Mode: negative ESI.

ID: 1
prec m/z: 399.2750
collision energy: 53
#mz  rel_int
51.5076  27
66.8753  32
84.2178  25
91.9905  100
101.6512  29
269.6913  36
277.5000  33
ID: Ion formula probably C22H39O6-. This scan alone may not settle the call. Some main peaks are unassigned, so the spectrum may be mixed. Retention time: 1052 s.

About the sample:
Sample origin: Mus musculus
Mass spectrometer: Thermo Q Exactive Orbitrap
Treatment: intracerebroventricular leptin
Time: 4 h after injection
Material: duodenum intestinal content
Dose: 3 µg per mouse
Run details: treatment group: Leptin; chromatography: HILIC; Merck SeQuant ZIC-HILIC (150 x 2.1 mm, 5 µm)
Study: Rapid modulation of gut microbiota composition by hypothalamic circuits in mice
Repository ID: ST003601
